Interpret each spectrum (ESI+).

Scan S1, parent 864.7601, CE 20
strong (>30%): 549.4918 573.4913 575.5004 [C37H67O4+] 576.4940
medium (5-30%): 313.2783 [C22H35N+•] 547.4678 548.4820 574.4930 575.5264 [C34H71O6+] 576.5238 577.5094 [C36H67NO4+•] 578.5195 829.7171 830.7251 [C52H96NO6+ (loss of CH6O)]
Annotation: Tentative composition C53H102NO7+. This scan alone may not settle the call. Retention 6.8 min.

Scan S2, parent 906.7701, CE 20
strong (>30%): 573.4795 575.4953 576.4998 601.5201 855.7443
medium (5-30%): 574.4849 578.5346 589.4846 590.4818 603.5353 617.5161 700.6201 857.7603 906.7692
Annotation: Ion formula C55H104NO8+; adduct and structure open. This scan alone may not settle the call. Retention 6.8 min.

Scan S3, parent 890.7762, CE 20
strong (>30%): 573.4681 573.4874 [C37H65O4+] 574.4926 575.4968 576.4885 577.5233 599.5038 601.5018 [C35H69O7+] 601.5229 [C39H69O4+] 602.5326 [C35H72NO6+] 855.7377 856.7422 [C54H98NO6+ (loss of CH6O)]
medium (5-30%): 591.5021 [C37H67O5+] 602.5114
Annotation: Ion formula C55H104NO7+; adduct and structure open. Likely class: Glycerolipids. This scan alone may not settle the call. Retention 6.9 min.

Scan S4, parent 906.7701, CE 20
strong (>30%): 573.4883 [C37H65O4+] 574.4882 575.5020 [C37H67O4+] 576.5029 601.5212 [C39H69O4+] 617.5140 [C39H69O5+]
medium (5-30%): 279.2331 [C18H31O2+] 339.2804 589.4736 [C36H63NO5+•] 590.4829 601.4900 602.5127 [C38H68NO4+] 855.7288 [C54H97NO6+•] 856.7615 [C51H102NO8+ (loss of C4H2)]
Annotation: Ion formula C55H104NO8+; adduct and structure open. Likely class: Glycerolipids. This scan alone may not settle the call. Retention 6.8 min.

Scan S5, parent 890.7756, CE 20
strong (>30%): 339.2886 [C21H39O3+] 573.4878 [C37H65O4+] 575.4977 576.4991 591.4937 603.5204 [C35H71O7+] 603.5433 855.7407 [C55H99O6+ (loss of H2O + NH3)] 856.7490 [C55H100O6+•]
medium (5-30%): 340.2929 592.5107 601.5176 [C39H69O4+] 604.5376 854.7268
Annotation: Ion formula C55H104NO7+; adduct and structure open. This scan alone may not settle the call. Retention 6.8 min.

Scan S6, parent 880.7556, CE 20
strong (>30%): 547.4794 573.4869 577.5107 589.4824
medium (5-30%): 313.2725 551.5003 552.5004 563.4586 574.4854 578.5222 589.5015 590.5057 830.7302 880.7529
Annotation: Tentative composition C53H102NO8+. This scan alone may not settle the call. Retention 6.9 min.

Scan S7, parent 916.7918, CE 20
strong (>30%): 337.2713 339.2871 [C21H39O3+] 601.5197 [C39H69O4+] 602.5210 617.5101 [C39H69O5+] 881.7554 [C57H101O6+ (loss of H2O + NH3)] 882.7681 [C57H102O6+•]
medium (5-30%): 163.1488 [C12H19+] 340.2972 599.5001 [C39H67O4+] 603.5237 618.5151 619.5280 [C39H71O5+] 880.7648
Annotation: C57H106NO7+; most likely C57H102O7 as [M+NH4]+. No structure assigned. Likely class: Glycerolipids. Retention 6.9 min.

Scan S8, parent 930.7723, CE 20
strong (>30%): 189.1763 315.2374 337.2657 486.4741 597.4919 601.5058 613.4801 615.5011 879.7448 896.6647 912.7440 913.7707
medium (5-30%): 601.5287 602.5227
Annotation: Tentative composition C57H104NO8+. This scan alone may not settle the call. Retention 6.8 min.

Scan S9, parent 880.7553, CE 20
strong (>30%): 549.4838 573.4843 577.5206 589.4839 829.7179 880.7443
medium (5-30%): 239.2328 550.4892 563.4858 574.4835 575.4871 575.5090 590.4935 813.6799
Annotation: Tentative composition C53H102NO8+. Retention 6.8 min.

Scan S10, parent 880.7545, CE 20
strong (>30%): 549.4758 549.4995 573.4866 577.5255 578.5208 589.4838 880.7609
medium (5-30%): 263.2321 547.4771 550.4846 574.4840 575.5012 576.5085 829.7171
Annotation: Tentative composition C53H102NO8+. Retention 6.8 min.

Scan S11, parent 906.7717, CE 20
strong (>30%): 573.4810 575.5000 [C37H67O4+] 589.4665 [C33H65O8+] 601.5045 [C35H69O7+] 855.7327 [C54H97NO6+•]
medium (5-30%): 339.2863 574.4920 [C37H66O4+•] 576.5116 [C37H68O4+•] 599.5004 602.5153 [C38H68NO4+] 603.5015 [C38H67O5+] 603.5425 617.4988 [C35H69O8+] 856.7326
Annotation: Ion formula C55H104NO8+; adduct and structure open. Likely class: Glycerolipids. This scan alone may not settle the call. Retention 6.9 min.

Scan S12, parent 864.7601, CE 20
strong (>30%): 549.4883 [C35H65O4+] 573.4881 575.5031 [C37H67O4+] 577.5208 [C37H69O4+]
medium (5-30%): 313.2719 [C19H37O3+] 547.4721 [C35H63O4+] 548.4623 574.4941 576.4857 [C32H66NO7+] 576.5090 591.4896 [C36H65NO5+•] 592.5001 829.7419 830.7349 [C53H98O6+•]
Annotation: Tentative composition C53H102NO7+. Retention 6.9 min.

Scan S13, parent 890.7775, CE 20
strong (>30%): 339.2902 [C21H39O3+] 573.4860 [C37H65O4+] 575.5032 [C37H67O4+] 576.4992 [C36H66NO4+] 601.5208 [C39H69O4+] 603.5385 [C39H71O4+] 855.7433 [C55H99O6+ (loss of H2O + NH3)] 856.7402 [C54H98NO6+ (loss of CH6O)]
medium (5-30%): 337.2747 [C21H37O3+] 574.4901 591.4966 [C37H67O5+] 603.5164 [C35H71O7+] 604.5201 854.7217
Annotation: Ion formula C55H104NO7+; adduct and structure open. This scan alone may not settle the call. Retention 6.9 min.

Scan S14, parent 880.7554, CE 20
strong (>30%): 573.4824 574.4916 577.5104 [C36H67NO4+•] 577.5289 578.5257 589.4820
medium (5-30%): 109.1029 547.4748 [C35H63O4+] 548.4811 [C35H64O4+•] 551.4906 563.4651 [C35H63O5+] 575.4946 829.7392 880.7596 [precursor]
Annotation: Tentative composition C53H102NO8+. Retention 6.9 min.

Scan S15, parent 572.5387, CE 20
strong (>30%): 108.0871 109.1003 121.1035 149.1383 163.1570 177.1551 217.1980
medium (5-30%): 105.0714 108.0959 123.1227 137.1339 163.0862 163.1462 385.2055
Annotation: Tentative composition C38H70NO2+. Some main peaks are unassigned, so the spectrum may be mixed. Retention 6.9 min.

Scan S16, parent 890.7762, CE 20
strong (>30%): 339.2907 [C21H39O3+] 573.4701 [C33H65O7+] 573.4955 574.4876 575.4994 576.4929 577.5206 [C37H69O4+] 591.4943 601.5167 [C39H69O4+] 603.5286 855.7070 855.7462 [C55H99O6+ (loss of H2O + NH3)] 856.7386 [C54H98NO6+ (loss of CH6O)]
medium (5-30%): 602.5239 [C39H70O4+•]
Annotation: Ion formula C55H104NO7+; adduct and structure open. Likely class: Glycerolipids. This scan alone may not settle the call. Retention 6.9 min.

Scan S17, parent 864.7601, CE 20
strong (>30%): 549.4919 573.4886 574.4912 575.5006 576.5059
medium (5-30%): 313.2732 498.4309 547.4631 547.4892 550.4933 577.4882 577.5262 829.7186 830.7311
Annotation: Tentative composition C53H102NO7+. Retention 6.9 min.

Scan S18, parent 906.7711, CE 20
strong (>30%): 573.4840 [C37H65O4+] 575.5033 [C37H67O4+] 576.4987 [C36H66NO4+] 601.5132 603.5325 [C39H71O4+]
medium (5-30%): 339.2855 573.5063 [C34H69O6+] 574.4855 589.4866 [C37H65O5+] 602.5140 [C38H68NO4+] 604.5123 [C34H70NO7+] 617.5028 855.7388 906.7748 [precursor]
Annotation: Tentative composition C55H104NO8+. Retention 6.9 min.

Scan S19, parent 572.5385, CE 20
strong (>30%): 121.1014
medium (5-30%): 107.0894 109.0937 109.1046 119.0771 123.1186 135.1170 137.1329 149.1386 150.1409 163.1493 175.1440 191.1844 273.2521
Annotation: Tentative composition C38H70NO2+. Retention 6.8 min.

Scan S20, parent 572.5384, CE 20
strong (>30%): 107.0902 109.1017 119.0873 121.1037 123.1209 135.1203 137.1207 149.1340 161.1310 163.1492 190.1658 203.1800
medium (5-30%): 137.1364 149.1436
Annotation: Tentative composition C38H70NO2+. Some main peaks are unassigned, so the spectrum may be mixed. Retention 6.8 min.

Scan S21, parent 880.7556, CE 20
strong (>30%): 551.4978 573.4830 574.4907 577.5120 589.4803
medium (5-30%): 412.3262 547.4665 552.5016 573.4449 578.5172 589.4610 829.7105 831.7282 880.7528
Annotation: Tentative composition C53H102NO8+. This scan alone may not settle the call. Some main peaks are unassigned, so the spectrum may be mixed. Retention 6.9 min.

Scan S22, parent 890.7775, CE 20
strong (>30%): 573.4874 [C37H65O4+] 575.4985 576.5065 591.5032 601.5180 [C39H69O4+] 602.5101 603.5335 [C39H71O4+] 604.5335 [C38H70NO4+] 855.7258 856.7412 [C54H98NO6+ (loss of CH6O)]
medium (5-30%): 339.2965 574.4828 [C36H64NO4+] 577.5095 [C36H67NO4+•] 854.7302 [C55H98O6+•]
Annotation: Ion formula C55H104NO7+; adduct and structure open. Likely class: Glycerolipids. Retention 6.9 min.

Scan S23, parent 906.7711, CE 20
strong (>30%): 573.4891 [C37H65O4+] 575.5009 [C37H67O4+] 601.5109 855.7386 856.7378 [C54H98NO6+ (loss of CH6O2)]
medium (5-30%): 573.4579 574.4968 [C37H66O4+•] 576.5060 589.4973 599.5049 602.5262 [C39H70O4+•] 603.5281 617.5120 [C39H69O5+] 906.7663 [precursor]
Annotation: Ion formula C55H104NO8+; adduct and structure open. Likely class: Glycerolipids. This scan alone may not settle the call. Retention 6.9 min.

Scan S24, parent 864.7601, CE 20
strong (>30%): 547.4741 [C35H63O4+] 573.4890 574.4851 575.5008 [C37H67O4+] 576.5037
medium (5-30%): 339.2863 548.4771 549.4833 577.4356 577.5184 [C37H69O4+] 592.5005 829.7336 [C53H97O6+ (loss of H2O + NH3)] 830.6904 830.7415 [C53H98O6+•]
Annotation: Tentative composition C53H102NO7+. Retention 6.8 min.

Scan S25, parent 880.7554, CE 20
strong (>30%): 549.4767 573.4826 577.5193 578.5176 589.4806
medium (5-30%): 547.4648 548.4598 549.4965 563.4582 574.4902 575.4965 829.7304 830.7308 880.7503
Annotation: Tentative composition C53H102NO8+. This scan alone may not settle the call. Retention 6.9 min.

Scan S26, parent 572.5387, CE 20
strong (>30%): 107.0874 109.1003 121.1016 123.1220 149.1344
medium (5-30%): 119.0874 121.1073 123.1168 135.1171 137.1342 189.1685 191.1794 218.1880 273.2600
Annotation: Tentative composition C38H70NO2+. Some main peaks are unassigned, so the spectrum may be mixed. Retention 6.9 min.

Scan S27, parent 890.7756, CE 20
strong (>30%): 339.2888 [C21H39O3+] 573.4820 575.5049 [C37H67O4+] 591.4998 [C37H67O5+] 592.4854 601.5151 [C39H69O4+] 603.5312 [C39H71O4+] 604.5334 854.7158 855.7375 856.7439 [C54H98NO6+ (loss of CH6O)]
medium (5-30%): 575.4836 592.5065 [C37H68O5+•] 857.7530
Annotation: Tentative composition C55H104NO7+. Likely class: Glycerolipids. Retention 6.8 min.

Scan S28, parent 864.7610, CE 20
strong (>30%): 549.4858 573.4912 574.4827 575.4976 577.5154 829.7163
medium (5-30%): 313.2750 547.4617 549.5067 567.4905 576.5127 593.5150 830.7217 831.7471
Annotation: Tentative composition C53H102NO7+. This scan alone may not settle the call. Retention 6.9 min.

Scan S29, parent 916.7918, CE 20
strong (>30%): 337.2707 599.5177 601.5193 [C39H69O4+] 602.5259 [C39H70O4+•] 617.5125 [C39H69O5+] 619.5312 [C39H71O5+] 881.7658 882.7499 [C56H100NO6+ (loss of CH6O)]
medium (5-30%): 338.2773 339.2794 339.2956 606.5532 620.5338 880.7347
Annotation: Ion formula C57H106NO7+; adduct and structure open. Likely class: Glycerolipids. This scan alone may not settle the call. Retention 6.9 min.

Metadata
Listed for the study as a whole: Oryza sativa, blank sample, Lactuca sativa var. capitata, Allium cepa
MS platform: Waters Xevo G2 Q-Tof
Run details: tissue: fruit storage parenchyma(fruit flesh); organism: Persea americana
Dataset: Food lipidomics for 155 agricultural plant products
